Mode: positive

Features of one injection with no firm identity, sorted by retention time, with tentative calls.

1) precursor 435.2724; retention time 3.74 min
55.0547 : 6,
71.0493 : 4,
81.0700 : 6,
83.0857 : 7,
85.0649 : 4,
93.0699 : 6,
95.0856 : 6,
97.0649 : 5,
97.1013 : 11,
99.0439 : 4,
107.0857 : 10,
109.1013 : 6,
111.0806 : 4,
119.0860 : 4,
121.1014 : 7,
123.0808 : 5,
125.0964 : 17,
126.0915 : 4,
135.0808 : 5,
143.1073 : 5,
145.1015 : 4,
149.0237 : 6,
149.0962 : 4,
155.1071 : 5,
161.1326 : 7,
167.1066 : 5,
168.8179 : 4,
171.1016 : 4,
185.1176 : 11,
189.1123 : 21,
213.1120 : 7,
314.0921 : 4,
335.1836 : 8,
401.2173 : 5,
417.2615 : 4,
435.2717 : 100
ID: Best ion formula, uncertain: C23H40NaO6+. Another ion of the same compound would help confirm this.
Assigned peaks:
  55.0547: C4H7+
  71.0493: C4H7O+
  81.0700: C6H9+
  83.0857: C6H11+
  85.0649: C5H9O+
  93.0699: C7H9+
  95.0856: C7H11+
  97.0649: C6H9O+
  97.1013: C7H13+
  99.0439: C5H7O2+
  107.0857: C8H11+
  109.1013: C8H13+
  111.0806: C7H11O+
  119.0860: C9H11+
  121.1014: C9H13+
  123.0808: C8H11O+
  125.0964: C8H13O+
  135.0808: C9H11O+
  143.1073: C8H15O2+
  145.1015: C11H13+
  149.0237: C8H5O3+
  149.0962: C10H13O+
  155.1071: C9H15O2+
  161.1326: C12H17+
  167.1066: C10H15O2+
  171.1016: C9H15O3+
  185.1176: C10H17O3+
  189.1123: C9H17O4+
  213.1120: C11H17O4+
  335.1836: C17H28NaO5+
  417.2615: C23H38NaO5+ (loss of H2O)
  435.2717: C23H40NaO6+ precursor

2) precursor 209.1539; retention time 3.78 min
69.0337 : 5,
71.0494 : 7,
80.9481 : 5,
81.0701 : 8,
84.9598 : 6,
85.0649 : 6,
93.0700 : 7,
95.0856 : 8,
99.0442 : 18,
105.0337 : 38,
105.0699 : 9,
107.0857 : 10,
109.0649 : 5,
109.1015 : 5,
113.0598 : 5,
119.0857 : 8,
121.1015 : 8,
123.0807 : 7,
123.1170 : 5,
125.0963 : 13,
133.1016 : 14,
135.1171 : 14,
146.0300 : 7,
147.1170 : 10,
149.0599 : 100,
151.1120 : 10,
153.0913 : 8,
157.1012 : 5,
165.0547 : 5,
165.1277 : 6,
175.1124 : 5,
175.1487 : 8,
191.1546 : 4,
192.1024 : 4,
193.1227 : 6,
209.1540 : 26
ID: Ion C13H21O2+, likely [M+H]+ of C13H20O2; structure open.
Chance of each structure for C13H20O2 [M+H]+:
  12% CC(=O)C=CC12OC1(C)CCCC2(C)C
  6% CC1=CC(=O)CC(C)(C)C1C=CC(C)O
  82% none of these
Assigned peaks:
  69.0337: C4H5O+
  71.0494: C4H7O+
  81.0701: C6H9+
  85.0649: C5H9O+
  93.0700: C7H9+
  95.0856: C7H11+
  99.0442: C5H7O2+
  105.0337: C7H5O+
  105.0699: C8H9+
  107.0857: C8H11+
  109.0649: C7H9O+
  109.1015: C8H13+
  113.0598: C6H9O2+ (loss of C7H12)
  119.0857: C9H11+ (loss of C4H10O2)
  121.1015: C9H13+ (loss of C4H8O2)
  123.0807: C8H11O+ (loss of C5H10O)
  123.1170: C9H15+ (loss of C4H6O2)
  125.0963: C8H13O+ (loss of C5H8O)
  133.1016: C10H13+ (loss of C3H8O2)
  135.1171: C10H15+ (loss of C3H6O2)
  147.1170: C11H15+ (loss of C2H6O2)
  151.1120: C10H15O+ (loss of C3H6O)
  153.0913: C9H13O2+ (loss of C4H8)
  157.1012: C12H13+ (loss of CH8O2)
  165.1277: C11H17O+ (loss of C2H4O)
  175.1124: C12H15O+ (loss of CH6O)
  193.1227: C12H17O2+ (loss of CH4)
  209.1540: C13H21O2+ precursor

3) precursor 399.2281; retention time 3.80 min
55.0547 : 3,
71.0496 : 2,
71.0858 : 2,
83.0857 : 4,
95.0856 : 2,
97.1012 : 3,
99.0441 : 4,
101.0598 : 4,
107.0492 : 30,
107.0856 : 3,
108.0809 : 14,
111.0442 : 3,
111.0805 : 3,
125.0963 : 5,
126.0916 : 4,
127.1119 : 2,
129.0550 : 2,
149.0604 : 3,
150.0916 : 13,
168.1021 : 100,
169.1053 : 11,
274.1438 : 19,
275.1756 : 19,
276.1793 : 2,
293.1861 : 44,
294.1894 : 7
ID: Ion C23H31N2O4+, likely [M+H]+ of C23H30N2O4; structure open.
Assigned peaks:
  99.0441: C5H7O2+
  101.0598: C5H9O2+
  107.0492: C7H7O+
  108.0809: C7H10N+
  125.0963: C8H13O+
  150.0916: C9H12NO+
  168.1021: C9H14NO2+
  274.1438: C16H20NO3+
  275.1756: C16H23N2O2+
  293.1861: C16H25N2O3+

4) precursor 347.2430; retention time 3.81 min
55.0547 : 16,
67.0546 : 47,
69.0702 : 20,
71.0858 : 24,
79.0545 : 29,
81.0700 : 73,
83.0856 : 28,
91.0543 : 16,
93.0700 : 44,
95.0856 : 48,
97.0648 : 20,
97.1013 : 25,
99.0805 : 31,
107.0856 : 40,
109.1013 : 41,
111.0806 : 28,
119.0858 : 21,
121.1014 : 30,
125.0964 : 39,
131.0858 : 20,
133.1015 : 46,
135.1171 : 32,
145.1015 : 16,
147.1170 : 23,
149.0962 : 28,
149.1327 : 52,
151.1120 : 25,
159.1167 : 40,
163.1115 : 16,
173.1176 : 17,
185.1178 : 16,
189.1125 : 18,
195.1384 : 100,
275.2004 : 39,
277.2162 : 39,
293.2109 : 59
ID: Ion C18H35O6+, likely [M+H]+ of C18H34O6; structure open.
Assigned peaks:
  55.0547: C4H7+
  67.0546: C5H7+
  69.0702: C5H9+
  71.0858: C5H11+
  79.0545: C6H7+
  81.0700: C6H9+
  83.0856: C6H11+
  91.0543: C7H7+
  93.0700: C7H9+
  95.0856: C7H11+
  97.0648: C6H9O+
  97.1013: C7H13+
  99.0805: C6H11O+
  107.0856: C8H11+
  109.1013: C8H13+
  111.0806: C7H11O+
  119.0858: C9H11+
  121.1014: C9H13+
  125.0964: C8H13O+
  131.0858: C10H11+
  133.1015: C10H13+
  135.1171: C10H15+
  145.1015: C11H13+
  147.1170: C11H15+
  149.0962: C10H13O+
  149.1327: C11H17+
  151.1120: C10H15O+
  159.1167: C12H15+
  163.1115: C11H15O+
  173.1176: C9H17O3+
  185.1178: C10H17O3+
  189.1125: C9H17O4+
  275.2004: C18H27O2+ (loss of H8O4)
  293.2109: C18H29O3+ (loss of 3 H2O)

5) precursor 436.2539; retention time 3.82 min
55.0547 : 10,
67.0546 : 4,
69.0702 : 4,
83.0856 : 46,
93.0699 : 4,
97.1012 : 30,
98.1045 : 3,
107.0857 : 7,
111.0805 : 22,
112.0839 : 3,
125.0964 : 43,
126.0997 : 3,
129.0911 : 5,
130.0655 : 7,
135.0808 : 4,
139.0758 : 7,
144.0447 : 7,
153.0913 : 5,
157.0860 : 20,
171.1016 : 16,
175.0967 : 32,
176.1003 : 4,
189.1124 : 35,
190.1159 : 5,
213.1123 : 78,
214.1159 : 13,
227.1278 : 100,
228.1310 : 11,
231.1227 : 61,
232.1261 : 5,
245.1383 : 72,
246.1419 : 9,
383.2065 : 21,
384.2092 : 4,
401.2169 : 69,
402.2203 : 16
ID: Best ion formula, uncertain: C20H38NO9+.
Assigned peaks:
  55.0547: C4H7+
  67.0546: C5H7+
  69.0702: C5H9+
  83.0856: C6H11+
  93.0699: C7H9+
  97.1012: C7H13+
  107.0857: C8H11+
  111.0805: C7H11O+
  125.0964: C8H13O+
  129.0911: C7H13O2+
  135.0808: C9H11O+
  139.0758: C8H11O2+
  153.0913: C9H13O2+
  157.0860: C8H13O3+
  171.1016: C9H15O3+
  175.0967: C8H15O4+
  189.1124: C9H17O4+
  213.1123: C11H17O4+
  227.1278: C12H19O4+
  231.1227: C11H19O5+
  245.1383: C12H21O5+
  383.2065: C20H31O7+ (loss of 2 H2O + NH3)
  401.2169: C20H33O8+ (loss of H2O + NH3)

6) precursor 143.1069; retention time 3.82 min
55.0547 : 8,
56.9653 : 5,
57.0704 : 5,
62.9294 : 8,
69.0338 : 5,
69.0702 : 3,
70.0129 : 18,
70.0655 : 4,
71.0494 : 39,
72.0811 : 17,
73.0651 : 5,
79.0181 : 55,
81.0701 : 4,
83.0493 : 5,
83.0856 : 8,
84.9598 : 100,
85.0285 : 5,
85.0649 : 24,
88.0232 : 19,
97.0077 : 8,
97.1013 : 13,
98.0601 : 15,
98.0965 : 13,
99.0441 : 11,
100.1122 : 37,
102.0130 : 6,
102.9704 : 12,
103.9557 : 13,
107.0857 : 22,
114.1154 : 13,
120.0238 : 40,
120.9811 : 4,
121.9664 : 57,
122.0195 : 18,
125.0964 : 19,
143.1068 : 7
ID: Best ion formula, uncertain: C8H15O2+. Much of the strong signal is not assigned to this ion.

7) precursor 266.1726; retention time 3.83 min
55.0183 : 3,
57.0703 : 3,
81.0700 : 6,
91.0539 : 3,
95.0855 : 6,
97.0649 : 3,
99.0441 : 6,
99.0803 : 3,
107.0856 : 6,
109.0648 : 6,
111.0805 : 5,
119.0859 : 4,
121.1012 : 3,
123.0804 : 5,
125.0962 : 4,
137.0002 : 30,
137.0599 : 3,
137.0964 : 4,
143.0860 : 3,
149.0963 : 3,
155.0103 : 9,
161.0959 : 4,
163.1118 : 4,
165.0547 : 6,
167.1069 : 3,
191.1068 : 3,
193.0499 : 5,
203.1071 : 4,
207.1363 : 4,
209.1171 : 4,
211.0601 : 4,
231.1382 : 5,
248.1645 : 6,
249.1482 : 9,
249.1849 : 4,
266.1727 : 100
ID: Small ions: 125.0962 C8H13O+, 111.0805 C7H11O+, 99.0803 C6H11O+, 99.0441 C5H7O2+, 97.0649 C6H9O+, 95.0855 C7H11+, 81.0700 C6H9+, 57.0703 C4H9+, 55.0183 C3H3O+. No confident formula. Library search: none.

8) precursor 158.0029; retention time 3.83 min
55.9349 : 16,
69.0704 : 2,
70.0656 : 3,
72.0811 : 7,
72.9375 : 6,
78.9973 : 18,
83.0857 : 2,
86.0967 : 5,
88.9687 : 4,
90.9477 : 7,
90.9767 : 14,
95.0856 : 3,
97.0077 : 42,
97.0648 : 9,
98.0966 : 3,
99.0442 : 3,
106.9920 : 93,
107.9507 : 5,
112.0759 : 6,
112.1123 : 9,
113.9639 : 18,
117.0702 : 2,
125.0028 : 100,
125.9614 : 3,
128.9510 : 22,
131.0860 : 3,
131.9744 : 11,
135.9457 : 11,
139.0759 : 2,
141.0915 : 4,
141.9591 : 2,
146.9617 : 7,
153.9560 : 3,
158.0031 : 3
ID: No confident formula. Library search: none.

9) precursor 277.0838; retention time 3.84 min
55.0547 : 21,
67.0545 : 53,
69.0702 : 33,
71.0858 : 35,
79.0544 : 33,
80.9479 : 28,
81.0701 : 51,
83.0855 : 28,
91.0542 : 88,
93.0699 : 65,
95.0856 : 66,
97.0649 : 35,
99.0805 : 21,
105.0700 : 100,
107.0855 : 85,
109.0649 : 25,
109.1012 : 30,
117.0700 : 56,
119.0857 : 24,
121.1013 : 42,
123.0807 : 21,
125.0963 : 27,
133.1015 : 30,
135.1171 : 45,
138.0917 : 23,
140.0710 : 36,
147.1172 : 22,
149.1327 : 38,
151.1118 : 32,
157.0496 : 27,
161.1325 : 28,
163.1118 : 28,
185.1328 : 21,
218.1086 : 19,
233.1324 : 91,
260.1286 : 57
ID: Small ions: 163.1118 C11H15O+, 157.0496 C7H9O4+, 151.1118 C10H15O+, 140.0710 C7H10NO2+, 138.0917 C8H12NO+, 135.1171 C10H15+, 133.1015 C10H13+, 125.0963 C8H13O+, 123.0807 C8H11O+, 121.1013 C9H13+, 119.0857 C9H11+, 117.0700 C9H9+, 109.1012 C8H13+, 109.0649 C7H9O+, 107.0855 C8H11+, 105.0700 C8H9+, 99.0805 C6H11O+, 97.0649 C6H9O+, 95.0856 C7H11+, 93.0699 C7H9+, 91.0542 C7H7+, 83.0855 C6H11+, 81.0701 C6H9+, 79.0544 C6H7+, 71.0858 C5H11+, 69.0702 C5H9+, 67.0545 C5H7+, 55.0547 C4H7+. No confident formula. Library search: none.

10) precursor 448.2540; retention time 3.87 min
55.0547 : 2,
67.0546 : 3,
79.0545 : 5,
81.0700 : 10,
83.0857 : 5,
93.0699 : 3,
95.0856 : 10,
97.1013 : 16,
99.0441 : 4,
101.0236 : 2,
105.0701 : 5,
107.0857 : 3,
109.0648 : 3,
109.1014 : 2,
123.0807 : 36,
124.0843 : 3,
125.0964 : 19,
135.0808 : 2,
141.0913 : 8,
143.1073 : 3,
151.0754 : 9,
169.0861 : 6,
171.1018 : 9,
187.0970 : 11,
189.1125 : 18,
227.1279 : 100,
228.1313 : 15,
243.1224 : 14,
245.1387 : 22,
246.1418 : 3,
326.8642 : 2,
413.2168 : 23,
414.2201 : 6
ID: Best ion formula, uncertain: C21H38NO9+.
Assigned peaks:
  79.0545: C6H7+
  81.0700: C6H9+
  83.0857: C6H11+
  95.0856: C7H11+
  97.1013: C7H13+
  105.0701: C8H9+
  123.0807: C8H11O+
  125.0964: C8H13O+
  141.0913: C8H13O2+
  151.0754: C9H11O2+
  169.0861: C9H13O3+
  171.1018: C9H15O3+
  187.0970: C9H15O4+
  189.1125: C9H17O4+
  227.1279: C12H19O4+
  243.1224: C12H19O5+
  245.1387: C12H21O5+
  413.2168: C21H33O8+ (loss of H2O + NH3)

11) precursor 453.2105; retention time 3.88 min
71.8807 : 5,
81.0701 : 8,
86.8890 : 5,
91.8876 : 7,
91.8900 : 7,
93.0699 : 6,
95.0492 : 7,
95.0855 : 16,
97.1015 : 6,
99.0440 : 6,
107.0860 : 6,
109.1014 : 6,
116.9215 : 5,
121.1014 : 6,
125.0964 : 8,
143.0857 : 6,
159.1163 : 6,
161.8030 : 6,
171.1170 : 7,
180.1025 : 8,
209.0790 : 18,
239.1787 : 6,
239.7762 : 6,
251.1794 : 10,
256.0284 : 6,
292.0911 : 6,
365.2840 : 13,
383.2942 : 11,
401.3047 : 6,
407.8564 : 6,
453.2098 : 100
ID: Best ion formula, uncertain: C21H34NaO9+. This scan alone may not settle the call.
Assigned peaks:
  81.0701: C6H9+
  93.0699: C7H9+
  95.0492: C6H7O+
  95.0855: C7H11+
  97.1015: C7H13+
  99.0440: C5H7O2+
  107.0860: C8H11+
  109.1014: C8H13+
  121.1014: C9H13+
  125.0964: C8H13O+
  143.0857: C11H11+
  159.1163: C12H15+
  171.1170: C13H15+
  209.0790: C9H14NaO4+
  251.1794: C19H23+
  453.2098: C21H34NaO9+ precursor

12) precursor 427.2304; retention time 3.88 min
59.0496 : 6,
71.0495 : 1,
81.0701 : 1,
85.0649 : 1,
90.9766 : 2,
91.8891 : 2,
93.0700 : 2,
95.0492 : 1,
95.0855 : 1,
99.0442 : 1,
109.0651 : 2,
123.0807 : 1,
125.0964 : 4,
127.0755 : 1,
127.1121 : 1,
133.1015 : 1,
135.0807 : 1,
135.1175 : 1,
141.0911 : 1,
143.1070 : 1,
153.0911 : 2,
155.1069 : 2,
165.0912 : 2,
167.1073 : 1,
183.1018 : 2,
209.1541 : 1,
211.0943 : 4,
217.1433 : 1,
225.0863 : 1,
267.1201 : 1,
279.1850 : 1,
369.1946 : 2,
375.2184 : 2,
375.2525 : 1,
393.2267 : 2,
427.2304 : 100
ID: Ion C20H36NaO8+, likely [M+Na]+ of C20H36O8; structure open.
Assigned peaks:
  59.0496: C3H7O+
  71.0495: C4H7O+
  81.0701: C6H9+
  85.0649: C5H9O+
  93.0700: C7H9+
  95.0492: C6H7O+
  95.0855: C7H11+
  99.0442: C5H7O2+
  109.0651: C7H9O+
  123.0807: C8H11O+
  125.0964: C8H13O+
  127.0755: C7H11O2+
  127.1121: C8H15O+
  133.1015: C10H13+
  135.0807: C9H11O+
  135.1175: C10H15+
  141.0911: C8H13O2+
  143.1070: C8H15O2+
  153.0911: C9H13O2+
  155.1069: C9H15O2+
  165.0912: C10H13O2+
  167.1073: C10H15O2+
  183.1018: C10H15O3+
  209.1541: C13H21O2+
  211.0943: C9H16NaO4+
  217.1433: C11H21O4+
  267.1201: C12H20NaO5+
  427.2304: C20H36NaO8+ precursor

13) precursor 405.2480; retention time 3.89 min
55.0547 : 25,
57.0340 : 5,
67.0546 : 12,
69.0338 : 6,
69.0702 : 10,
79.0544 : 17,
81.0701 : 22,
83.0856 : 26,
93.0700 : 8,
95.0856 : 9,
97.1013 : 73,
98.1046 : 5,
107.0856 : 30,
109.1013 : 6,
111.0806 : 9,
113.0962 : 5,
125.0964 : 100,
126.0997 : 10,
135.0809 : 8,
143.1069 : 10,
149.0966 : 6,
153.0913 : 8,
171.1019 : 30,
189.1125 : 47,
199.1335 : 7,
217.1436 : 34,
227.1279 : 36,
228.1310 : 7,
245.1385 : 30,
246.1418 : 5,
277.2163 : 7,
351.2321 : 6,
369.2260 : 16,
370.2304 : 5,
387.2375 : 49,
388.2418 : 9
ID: Best ion formula, uncertain: C20H37O8+.
Assigned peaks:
  55.0547: C4H7+
  57.0340: C3H5O+
  67.0546: C5H7+
  69.0338: C4H5O+
  69.0702: C5H9+
  79.0544: C6H7+
  81.0701: C6H9+
  83.0856: C6H11+
  93.0700: C7H9+
  95.0856: C7H11+
  97.1013: C7H13+
  107.0856: C8H11+
  109.1013: C8H13+
  111.0806: C7H11O+
  113.0962: C7H13O+
  125.0964: C8H13O+
  135.0809: C9H11O+
  143.1069: C8H15O2+
  149.0966: C10H13O+
  153.0913: C9H13O2+
  171.1019: C9H15O3+
  189.1125: C9H17O4+
  199.1335: C11H19O3+
  217.1436: C11H21O4+
  227.1279: C12H19O4+
  245.1385: C12H21O5+
  277.2163: C18H29O2+
  387.2375: C20H35O7+ (loss of H2O)

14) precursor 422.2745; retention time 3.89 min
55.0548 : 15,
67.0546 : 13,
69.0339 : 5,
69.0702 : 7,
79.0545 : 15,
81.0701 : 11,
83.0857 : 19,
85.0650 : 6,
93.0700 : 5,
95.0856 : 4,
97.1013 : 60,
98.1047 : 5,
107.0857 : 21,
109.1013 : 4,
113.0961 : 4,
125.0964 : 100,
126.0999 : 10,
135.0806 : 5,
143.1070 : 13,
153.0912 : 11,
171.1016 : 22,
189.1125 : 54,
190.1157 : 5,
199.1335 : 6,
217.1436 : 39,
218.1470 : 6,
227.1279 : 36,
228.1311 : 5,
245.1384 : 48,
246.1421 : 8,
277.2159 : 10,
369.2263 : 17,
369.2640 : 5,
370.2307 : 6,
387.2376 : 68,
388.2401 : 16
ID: Best ion formula, uncertain: C20H40NO8+.
Assigned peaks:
  55.0548: C4H7+
  67.0546: C5H7+
  69.0339: C4H5O+
  69.0702: C5H9+
  79.0545: C6H7+
  81.0701: C6H9+
  83.0857: C6H11+
  85.0650: C5H9O+
  93.0700: C7H9+
  95.0856: C7H11+
  97.1013: C7H13+
  107.0857: C8H11+
  109.1013: C8H13+
  125.0964: C8H13O+
  135.0806: C9H11O+
  143.1070: C8H15O2+
  153.0912: C9H13O2+
  171.1016: C9H15O3+
  189.1125: C9H17O4+
  199.1335: C11H19O3+
  217.1436: C11H21O4+
  227.1279: C12H19O4+
  245.1384: C12H21O5+
  277.2159: C18H29O2+
  387.2376: C20H35O7+ (loss of H2O + NH3)

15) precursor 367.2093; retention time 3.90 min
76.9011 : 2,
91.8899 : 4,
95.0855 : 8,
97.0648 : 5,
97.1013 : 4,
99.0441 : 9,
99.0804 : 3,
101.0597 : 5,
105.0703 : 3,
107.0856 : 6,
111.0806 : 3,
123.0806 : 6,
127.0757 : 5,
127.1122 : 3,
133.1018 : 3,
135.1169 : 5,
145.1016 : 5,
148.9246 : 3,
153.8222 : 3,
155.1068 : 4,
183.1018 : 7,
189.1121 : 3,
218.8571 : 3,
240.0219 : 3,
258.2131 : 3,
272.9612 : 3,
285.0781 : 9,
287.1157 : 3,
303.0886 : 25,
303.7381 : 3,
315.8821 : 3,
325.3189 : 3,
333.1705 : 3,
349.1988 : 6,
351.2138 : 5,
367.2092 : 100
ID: Best ion formula, uncertain: C18H32NaO6+. This scan alone may not settle the call.
Assigned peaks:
  95.0855: C7H11+
  97.0648: C6H9O+
  97.1013: C7H13+
  99.0441: C5H7O2+
  99.0804: C6H11O+
  101.0597: C5H9O2+
  105.0703: C8H9+
  107.0856: C8H11+
  111.0806: C7H11O+
  123.0806: C8H11O+
  127.0757: C7H11O2+
  127.1122: C8H15O+
  133.1018: C10H13+
  135.1169: C10H15+
  145.1016: C11H13+
  155.1068: C9H15O2+
  183.1018: C10H15O3+
  189.1121: C9H17O4+
  349.1988: C18H30NaO5+ (loss of H2O)
  367.2092: C18H32NaO6+ precursor

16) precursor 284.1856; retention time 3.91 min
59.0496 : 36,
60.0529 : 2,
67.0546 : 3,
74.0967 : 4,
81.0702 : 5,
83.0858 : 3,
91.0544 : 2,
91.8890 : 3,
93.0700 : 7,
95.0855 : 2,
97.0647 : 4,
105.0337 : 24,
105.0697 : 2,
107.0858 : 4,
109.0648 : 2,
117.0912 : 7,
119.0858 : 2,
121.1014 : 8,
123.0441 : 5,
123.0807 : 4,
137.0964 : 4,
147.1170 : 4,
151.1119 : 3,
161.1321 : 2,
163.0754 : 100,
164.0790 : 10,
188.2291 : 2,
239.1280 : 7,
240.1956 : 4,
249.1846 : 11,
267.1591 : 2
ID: Best ion formula, uncertain: C15H26NO4+. Much of the strong signal is not assigned to this ion.
